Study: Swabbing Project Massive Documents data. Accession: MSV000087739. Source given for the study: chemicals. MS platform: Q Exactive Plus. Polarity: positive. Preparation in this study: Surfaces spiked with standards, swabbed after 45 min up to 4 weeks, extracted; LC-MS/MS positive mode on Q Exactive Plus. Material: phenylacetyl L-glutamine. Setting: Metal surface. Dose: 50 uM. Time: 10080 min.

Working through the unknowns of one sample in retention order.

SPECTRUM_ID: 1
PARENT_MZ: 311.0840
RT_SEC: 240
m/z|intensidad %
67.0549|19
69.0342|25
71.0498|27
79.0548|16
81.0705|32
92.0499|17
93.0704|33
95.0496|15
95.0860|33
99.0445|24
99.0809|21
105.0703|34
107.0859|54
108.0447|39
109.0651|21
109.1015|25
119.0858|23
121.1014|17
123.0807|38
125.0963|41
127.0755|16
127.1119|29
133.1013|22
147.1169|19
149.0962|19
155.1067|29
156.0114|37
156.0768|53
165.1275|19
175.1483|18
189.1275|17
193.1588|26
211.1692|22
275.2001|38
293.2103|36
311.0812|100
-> [M+H]+ of C12H14N4O4S; probably Sulfadimethoxine, COc1cc(NS(=O)(=O)c2ccc(N)cc2)nc(OC)n1 or a near isomer. This scan alone may not settle the call. (p = 0.74).
Chance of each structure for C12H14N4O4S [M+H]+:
Sulfadimethoxine, COc1cc(NS(=O)(=O)c2ccc(N)cc2)nc(OC)n1 (31%)
Sulfadoxine, COc1ncnc(NS(=O)(=O)c2ccc(N)cc2)c1OC (6%)
sulphamoprine, COc1cc(OC)nc(NS(=O)(=O)c2ccc(N)cc2)n1 (5%)
something else (58%)
Annotated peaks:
311.0812 C12H15N4O4S+ precursor
189.1275 C11H15N3+•
156.0768 C6H10N3O2+
156.0114 C6H6NO2S+
155.1067 C9H15O2+
149.0962 C10H13O+
133.1013 C10H13+
127.0755 C7H11O2+
125.0963 C8H13O+
123.0807 C8H11O+
119.0858 C9H11+
109.1015 C8H13+
109.0651 C7H9O+
108.0447 C6H6NO+
107.0859 C8H11+
105.0703 C8H9+
99.0809 C6H11O+
99.0445 C5H7O2+
95.0860 C7H11+
95.0496 C6H7O+
93.0704 C7H9+
92.0499 C6H6N+
81.0705 C6H9+
79.0548 C6H7+
71.0498 C4H7O+
69.0342 C4H5O+
67.0549 C5H7+

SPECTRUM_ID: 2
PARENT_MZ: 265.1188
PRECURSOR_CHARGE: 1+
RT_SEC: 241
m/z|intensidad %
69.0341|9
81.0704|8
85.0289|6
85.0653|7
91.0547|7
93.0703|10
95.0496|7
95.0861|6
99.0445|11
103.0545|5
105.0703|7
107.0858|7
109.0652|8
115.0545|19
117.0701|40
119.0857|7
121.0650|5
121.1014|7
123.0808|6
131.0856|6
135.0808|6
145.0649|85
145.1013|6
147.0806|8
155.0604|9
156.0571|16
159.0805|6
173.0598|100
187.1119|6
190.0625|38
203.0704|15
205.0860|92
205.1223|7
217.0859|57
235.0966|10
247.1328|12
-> Ion C13H17N2O4+, likely [M+H]+ of C13H16N2O4; structure open. (p = 0.74).
Annotated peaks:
205.0860 C12H13O3+ (loss of CH4N2O)
203.0704 C12H11O3+ (loss of CH6N2O)
190.0625 C11H10O3+•
173.0598 C11H9O2+ (loss of C2H8N2O2)
159.0805 C11H11O+
156.0571 C11H8O+•
155.0604 C10H7N2+
147.0806 C10H11O+
145.1013 C11H13+
145.0649 C10H9O+
135.0808 C9H11O+
131.0856 C10H11+
123.0808 C8H11O+
121.0650 C8H9O+
119.0857 C9H11+
117.0701 C9H9+
115.0545 C9H7+
109.0652 C7H9O+
107.0858 C8H11+
105.0703 C8H9+
103.0545 C8H7+
99.0445 C5H7O2+
95.0861 C7H11+
95.0496 C6H7O+
93.0703 C7H9+
91.0547 C7H7+
85.0653 C5H9O+
85.0289 C4H5O2+
81.0704 C6H9+
69.0341 C4H5O+

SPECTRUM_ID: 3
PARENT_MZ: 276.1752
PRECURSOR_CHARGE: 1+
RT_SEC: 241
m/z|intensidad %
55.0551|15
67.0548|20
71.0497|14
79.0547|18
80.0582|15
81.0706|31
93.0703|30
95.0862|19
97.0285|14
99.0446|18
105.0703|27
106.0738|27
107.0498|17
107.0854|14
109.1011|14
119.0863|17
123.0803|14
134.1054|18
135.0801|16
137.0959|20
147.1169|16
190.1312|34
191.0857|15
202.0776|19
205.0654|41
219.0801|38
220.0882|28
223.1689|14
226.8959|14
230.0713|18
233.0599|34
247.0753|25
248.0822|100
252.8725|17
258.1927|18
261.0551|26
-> Best ion formula, uncertain: C20H22N+. This scan alone may not settle the call.
